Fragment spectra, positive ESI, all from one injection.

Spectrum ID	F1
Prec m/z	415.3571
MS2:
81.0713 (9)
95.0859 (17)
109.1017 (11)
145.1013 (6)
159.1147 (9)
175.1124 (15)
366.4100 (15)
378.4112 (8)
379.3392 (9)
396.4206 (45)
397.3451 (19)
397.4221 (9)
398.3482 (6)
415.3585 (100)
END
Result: Losses from the precursor: H2O to 397.3451. The ion is C28H47O2+. This scan alone may not settle the call. Retention 550 s.

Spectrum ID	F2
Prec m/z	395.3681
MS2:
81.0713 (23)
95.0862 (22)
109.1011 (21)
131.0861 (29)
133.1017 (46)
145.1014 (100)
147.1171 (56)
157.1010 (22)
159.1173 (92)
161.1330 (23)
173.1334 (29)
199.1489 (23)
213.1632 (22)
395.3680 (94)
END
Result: Ion formula probably C29H47+. Likely class: Steroids and steroid derivatives. Estimated probability 0.88. Retention 553 s.
Structure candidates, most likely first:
Ikshusterol, CCC(CCC(C)C1CCC2C3C(O)C=C4CC(O)CCC4(C)C3CCC12C)C(C)C as [M+H-2H2O]+: 0.19
Stigmast-4-ene-3,6-diol, CCC(CCC(C)C1CCC2C3CC(O)C4=CC(O)CCC4(C)C3CCC12C)C(C)C as [M+H-2H2O]+: 0.04
CCC(CCC(C)C1CCC2C3C=CC4=CC=CCC4(C)C3CCC12C)C(C)C as [M+H]+: 0.04
other: 0.73

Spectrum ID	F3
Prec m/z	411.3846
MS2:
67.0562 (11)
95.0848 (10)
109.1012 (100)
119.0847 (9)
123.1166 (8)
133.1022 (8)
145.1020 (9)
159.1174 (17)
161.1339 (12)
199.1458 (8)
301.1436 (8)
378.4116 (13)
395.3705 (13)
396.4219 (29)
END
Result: Ion C26H51O3+, likely [M+H]+ of C26H50O3; structure open. This scan alone may not settle the call. Estimated probability 0.87. Retention 557 s.

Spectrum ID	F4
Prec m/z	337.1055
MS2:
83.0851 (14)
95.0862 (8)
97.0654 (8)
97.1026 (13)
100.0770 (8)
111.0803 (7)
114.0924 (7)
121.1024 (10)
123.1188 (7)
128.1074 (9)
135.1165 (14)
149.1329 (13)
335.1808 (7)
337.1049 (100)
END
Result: Ion formula probably C18H18NaO5+. This scan alone may not settle the call. Retention 558 s.

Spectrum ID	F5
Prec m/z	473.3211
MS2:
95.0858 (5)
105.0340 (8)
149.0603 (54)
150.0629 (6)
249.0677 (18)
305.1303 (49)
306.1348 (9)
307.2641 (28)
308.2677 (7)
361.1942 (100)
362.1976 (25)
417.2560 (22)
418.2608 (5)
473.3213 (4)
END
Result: Ion C29H46O3P+, likely [M+H]+ of C29H45O3P; structure open. This scan alone may not settle the call. Estimated probability 0.73. Retention 558 s.
Structure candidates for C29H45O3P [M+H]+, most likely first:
CC(C)(C)c1ccc(OP(C)(=O)Oc2ccc(C(C)(C)C)cc2C(C)(C)C)c(C(C)(C)C)c1: 0.18
bis(2,4-ditert-butylphenyl) methyl phosphite, COP(Oc1ccc(C(C)(C)C)cc1C(C)(C)C)Oc1ccc(C(C)(C)C)cc1C(C)(C)C: 0.10
Cc1cc(C(C)(C)C)c(OP(O)Oc2ccc(C(C)(C)C)cc2C(C)(C)C)c(C(C)(C)C)c1: 0.08
other: 0.64

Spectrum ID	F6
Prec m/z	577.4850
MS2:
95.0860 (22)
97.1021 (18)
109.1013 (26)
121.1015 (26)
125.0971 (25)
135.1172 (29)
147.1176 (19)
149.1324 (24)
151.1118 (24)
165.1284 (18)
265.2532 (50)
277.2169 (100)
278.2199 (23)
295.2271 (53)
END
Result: Ion formula probably C36H65O5+. Estimated probability 0.63. Retention 560 s.

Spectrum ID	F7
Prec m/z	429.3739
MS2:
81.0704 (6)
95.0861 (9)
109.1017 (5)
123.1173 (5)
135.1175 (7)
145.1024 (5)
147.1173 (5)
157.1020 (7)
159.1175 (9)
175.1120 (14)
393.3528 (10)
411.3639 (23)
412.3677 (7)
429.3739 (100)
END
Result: Losses from the precursor: H2O to 411.3639, 2 H2O to 393.3528. [M+H]+ of C29H48O2; a weak lead is CCC(CCC(C)C1CCC2C3C(=O)C=C4CC(O)CCC4(C)C3CCC12C)C(C)C or something close to it. Likely class: Steroids and steroid derivatives. Estimated probability 0.51. Retention 564 s.
Structure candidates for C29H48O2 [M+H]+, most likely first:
CCC(CCC(C)C1CCC2C3C(=O)C=C4CC(O)CCC4(C)C3CCC12C)C(C)C: 0.24
6alpha-hydroxystigmast-4-en-3-one, CCC(CCC(C)C1CCC2C3CC(O)C4=CC(=O)CCC4(C)C3CCC12C)C(C)C: 0.10
CCC(CCC(C)C1CCC2C3C(C=O)=C4CC(O)CCC4(C)C3CCC12C)C(C)C: 0.05
other: 0.61

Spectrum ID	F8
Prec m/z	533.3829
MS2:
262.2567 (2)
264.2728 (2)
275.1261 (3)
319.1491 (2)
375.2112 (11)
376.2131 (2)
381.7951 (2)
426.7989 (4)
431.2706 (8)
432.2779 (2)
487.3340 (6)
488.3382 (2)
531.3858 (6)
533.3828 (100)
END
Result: Ion formula probably C30H54NaO6+. Another ion of the same compound would help confirm this. Retention 570 s.

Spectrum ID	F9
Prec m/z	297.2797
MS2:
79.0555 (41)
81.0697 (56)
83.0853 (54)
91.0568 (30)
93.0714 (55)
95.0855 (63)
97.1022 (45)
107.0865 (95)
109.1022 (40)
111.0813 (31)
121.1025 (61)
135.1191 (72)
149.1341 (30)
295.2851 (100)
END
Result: The ion is C19H37O2+. This scan alone may not settle the call. Retention 571 s.

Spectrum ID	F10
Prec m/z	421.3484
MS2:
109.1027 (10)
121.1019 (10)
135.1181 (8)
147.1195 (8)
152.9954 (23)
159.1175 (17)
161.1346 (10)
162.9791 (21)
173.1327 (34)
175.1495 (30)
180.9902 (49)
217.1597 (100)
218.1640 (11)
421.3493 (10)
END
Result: The ion is C30H45O+. This scan alone may not settle the call. Estimated probability 0.92. Retention 574 s.

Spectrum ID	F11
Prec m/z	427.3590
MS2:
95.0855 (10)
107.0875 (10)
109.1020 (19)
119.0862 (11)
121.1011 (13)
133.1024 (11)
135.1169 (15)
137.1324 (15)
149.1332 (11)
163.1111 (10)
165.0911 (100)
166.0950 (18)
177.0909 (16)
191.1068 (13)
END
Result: By mass alone: 149.1332 C11H17+, 137.1324 C10H17+, 135.1169 C10H15+, 121.1011 C9H13+, 119.0862 C9H11+, 109.1020 C8H13+, 95.0855 C7H11+. Candidate ion formulas, none certain: C29H47O2+ 0.70. Retention 579 s.

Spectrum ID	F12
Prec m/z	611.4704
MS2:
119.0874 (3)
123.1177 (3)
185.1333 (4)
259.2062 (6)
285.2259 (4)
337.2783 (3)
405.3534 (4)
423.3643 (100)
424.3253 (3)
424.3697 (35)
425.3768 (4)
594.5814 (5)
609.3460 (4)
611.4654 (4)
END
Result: Ion C39H63O5+, likely [M+H]+ of C39H62O5; structure open. This scan alone may not settle the call. Estimated probability 0.77. Retention 581 s.

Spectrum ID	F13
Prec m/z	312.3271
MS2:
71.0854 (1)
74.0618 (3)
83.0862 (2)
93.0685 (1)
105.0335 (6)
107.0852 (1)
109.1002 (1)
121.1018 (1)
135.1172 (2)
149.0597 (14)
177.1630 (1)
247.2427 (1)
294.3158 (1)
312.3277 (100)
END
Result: Ion formula probably C20H42NO+. This spectrum alone may not be enough to confirm it. Retention 584 s.

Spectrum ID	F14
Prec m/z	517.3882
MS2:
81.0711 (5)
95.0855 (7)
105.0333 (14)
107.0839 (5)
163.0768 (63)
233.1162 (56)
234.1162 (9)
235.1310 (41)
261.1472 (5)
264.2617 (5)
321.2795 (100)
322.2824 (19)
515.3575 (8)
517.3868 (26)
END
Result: Ion C30H54NaO5+, likely [M+Na]+ of C30H54O5; structure open. This scan alone may not settle the call. Estimated probability 0.80. Retention 585 s.

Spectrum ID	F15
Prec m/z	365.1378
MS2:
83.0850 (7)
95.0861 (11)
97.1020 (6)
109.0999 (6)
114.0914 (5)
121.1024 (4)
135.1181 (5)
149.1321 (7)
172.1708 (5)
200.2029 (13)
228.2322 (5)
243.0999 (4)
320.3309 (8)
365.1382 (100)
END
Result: Ion formula probably C20H22NaO5+. This scan alone may not settle the call. Retention 585 s.

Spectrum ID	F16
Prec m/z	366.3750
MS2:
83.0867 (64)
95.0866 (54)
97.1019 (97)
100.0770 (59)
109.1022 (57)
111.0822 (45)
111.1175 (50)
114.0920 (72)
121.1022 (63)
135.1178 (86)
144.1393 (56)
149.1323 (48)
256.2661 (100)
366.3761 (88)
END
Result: The ion is C24H48NO+. Likely class: Fatty Acyls. Estimated probability 1.00. Retention 587 s.

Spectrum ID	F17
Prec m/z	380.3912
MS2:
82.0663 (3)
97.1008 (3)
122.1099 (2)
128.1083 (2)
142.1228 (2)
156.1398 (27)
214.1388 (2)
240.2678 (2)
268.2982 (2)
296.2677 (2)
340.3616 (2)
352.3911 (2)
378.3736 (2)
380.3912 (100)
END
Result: The ion is C25H50NO+. This scan alone may not settle the call. Retention 590 s.

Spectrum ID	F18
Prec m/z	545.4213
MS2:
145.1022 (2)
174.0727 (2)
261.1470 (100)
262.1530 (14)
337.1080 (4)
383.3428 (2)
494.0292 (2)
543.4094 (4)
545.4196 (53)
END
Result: Ion C32H58NaO5+, likely [M+Na]+ of C32H58O5; structure open. Estimated probability 0.88. Retention 591 s.
Structure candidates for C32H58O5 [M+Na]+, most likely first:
CCCCCCCCCCCCCCCCCC(=O)OC1CCC(C)C23OC(C)C(CC(O)C12C)C3O (in silico): 0.04
CCCCCCCCCCCCCCCCCC(=O)OC1CCC(O)C2CC(=O)OC(C)CCCCC12 (in silico): 0.03
CCCCCCCCCCCCCCCCCOC1OC2OC3(C)CCC4C(C)CCC(C1C)C24OO3 (in silico): 0.03
other: 0.90

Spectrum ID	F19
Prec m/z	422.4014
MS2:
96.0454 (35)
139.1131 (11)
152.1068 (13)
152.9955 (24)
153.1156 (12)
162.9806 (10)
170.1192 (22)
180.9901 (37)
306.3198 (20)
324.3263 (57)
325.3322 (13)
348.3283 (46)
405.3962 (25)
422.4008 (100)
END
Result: Ion formula probably C27H52NO2+. Estimated probability 0.65. Retention 597 s.

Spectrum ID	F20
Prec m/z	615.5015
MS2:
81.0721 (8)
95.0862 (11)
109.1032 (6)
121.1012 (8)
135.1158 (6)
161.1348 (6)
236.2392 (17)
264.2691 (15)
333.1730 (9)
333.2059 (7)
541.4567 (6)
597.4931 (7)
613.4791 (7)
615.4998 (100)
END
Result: Losses from the precursor: H2O to 597.4931. By mass alone: 121.1012 C9H13+, 95.0862 C7H11+. Retention 597 s.

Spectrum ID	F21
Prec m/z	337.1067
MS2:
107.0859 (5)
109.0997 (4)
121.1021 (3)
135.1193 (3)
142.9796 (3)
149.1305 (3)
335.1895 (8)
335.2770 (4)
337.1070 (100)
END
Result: Ion formula probably C18H18NaO5+. This scan alone may not settle the call. Retention 598 s.

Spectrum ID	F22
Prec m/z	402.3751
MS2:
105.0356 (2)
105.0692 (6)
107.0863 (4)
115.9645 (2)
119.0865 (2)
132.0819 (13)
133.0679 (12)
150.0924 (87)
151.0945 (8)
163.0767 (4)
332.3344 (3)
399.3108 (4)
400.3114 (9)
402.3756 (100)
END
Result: By mass alone: 150.0924 C9H12NO+, 132.0819 C9H10N+, 105.0692 C8H9+. Candidate ion formulas, none certain: C27H48NO+ 0.44. Retention 600 s.

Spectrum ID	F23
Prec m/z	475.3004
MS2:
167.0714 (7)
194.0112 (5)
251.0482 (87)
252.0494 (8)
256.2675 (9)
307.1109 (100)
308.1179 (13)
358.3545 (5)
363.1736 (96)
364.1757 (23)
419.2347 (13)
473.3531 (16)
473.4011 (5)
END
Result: Ion C28H44O4P+, likely [M+H]+ of C28H43O4P; structure open. Likely class: Organic phosphoric acids and derivatives. Estimated probability 0.89. Retention 601 s.
Structure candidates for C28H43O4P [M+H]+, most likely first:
bis(2,4-ditert-butylphenyl) hydrogen phosphate, CC(C)(C)c1ccc(OP(=O)(O)Oc2ccc(C(C)(C)C)cc2C(C)(C)C)c(C(C)(C)C)c1: 0.30
bis(2,6-ditert-butylphenyl) hydrogen phosphate, CC(C)(C)c1cccc(C(C)(C)C)c1OP(=O)(O)Oc1c(C(C)(C)C)cccc1C(C)(C)C: 0.07
CC(C)(C)CC(C)(C)c1ccc(OP(=O)(O)Oc2ccc(C(C)(C)CC(C)(C)C)cc2)cc1: 0.04
bis(3,5-ditert-butylphenyl) hydrogen phosphate, CC(C)(C)c1cc(OP(=O)(O)Oc2cc(C(C)(C)C)cc(C(C)(C)C)c2)cc(C(C)(C)C)c1: 0.03
other: 0.56

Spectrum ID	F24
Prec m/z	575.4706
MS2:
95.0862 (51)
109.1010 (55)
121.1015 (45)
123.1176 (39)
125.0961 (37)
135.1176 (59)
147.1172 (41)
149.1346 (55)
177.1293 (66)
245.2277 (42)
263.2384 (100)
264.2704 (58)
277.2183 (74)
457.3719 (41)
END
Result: Ion formula probably C36H63O5+. Estimated probability 0.70. Retention 604 s.

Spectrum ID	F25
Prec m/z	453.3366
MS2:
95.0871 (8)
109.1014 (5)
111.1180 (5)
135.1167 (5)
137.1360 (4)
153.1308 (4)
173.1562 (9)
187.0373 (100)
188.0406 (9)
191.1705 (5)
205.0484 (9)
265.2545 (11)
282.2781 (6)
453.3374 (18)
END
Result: Ion formula probably C30H45O3+. This spectrum alone may not be enough to confirm it. Retention 607 s.

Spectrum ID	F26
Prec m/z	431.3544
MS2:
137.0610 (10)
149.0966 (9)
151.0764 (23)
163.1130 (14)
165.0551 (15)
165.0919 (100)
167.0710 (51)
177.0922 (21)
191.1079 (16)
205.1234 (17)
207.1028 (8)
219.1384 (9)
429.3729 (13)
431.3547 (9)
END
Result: Ion formula probably C28H47O3+. This scan alone may not settle the call. Estimated probability 0.60. Retention 610 s.
Structure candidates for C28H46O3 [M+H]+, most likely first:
CC1=C(C)C2=C(CCC(C)(CCCC(C)CCCC(C)CCCC(C)C)O2)C(=O)C1=O: 0.06
CC(=CCC1=C(O)C(C)=C(C)C(=O)C1=O)CCCC(C)CCCC(C)CCCC(C)C: 0.03
Cc1c(O)cc2c(c1C)OC(C)(CCCC(C)CCCC(C)CCCC(C)C)CC2=O: 0.03
other: 0.88

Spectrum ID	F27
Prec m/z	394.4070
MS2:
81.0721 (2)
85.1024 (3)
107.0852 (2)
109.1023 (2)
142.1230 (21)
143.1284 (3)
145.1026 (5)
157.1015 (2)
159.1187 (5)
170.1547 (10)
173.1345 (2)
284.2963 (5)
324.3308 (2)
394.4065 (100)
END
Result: Ion C26H52NO+, likely [M+H]+ of C26H51NO; structure open. This scan alone may not settle the call. Estimated probability 0.72. Retention 611 s.

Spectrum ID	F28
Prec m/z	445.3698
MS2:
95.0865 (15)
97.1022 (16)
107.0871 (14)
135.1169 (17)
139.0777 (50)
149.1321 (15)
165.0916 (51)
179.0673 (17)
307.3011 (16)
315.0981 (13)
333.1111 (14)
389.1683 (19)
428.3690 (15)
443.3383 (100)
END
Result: Ion formula probably C29H49O3+. This scan alone may not settle the call. Retention 612 s.

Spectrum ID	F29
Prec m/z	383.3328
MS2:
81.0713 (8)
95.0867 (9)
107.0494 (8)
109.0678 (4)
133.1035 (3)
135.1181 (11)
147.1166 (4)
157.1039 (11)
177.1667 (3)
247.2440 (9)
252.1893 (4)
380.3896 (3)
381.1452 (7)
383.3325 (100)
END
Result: The ion is C27H43O+. This scan alone may not settle the call. Retention 613 s.

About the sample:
Species: Homo sapiens
Instrument: maXis
Preparation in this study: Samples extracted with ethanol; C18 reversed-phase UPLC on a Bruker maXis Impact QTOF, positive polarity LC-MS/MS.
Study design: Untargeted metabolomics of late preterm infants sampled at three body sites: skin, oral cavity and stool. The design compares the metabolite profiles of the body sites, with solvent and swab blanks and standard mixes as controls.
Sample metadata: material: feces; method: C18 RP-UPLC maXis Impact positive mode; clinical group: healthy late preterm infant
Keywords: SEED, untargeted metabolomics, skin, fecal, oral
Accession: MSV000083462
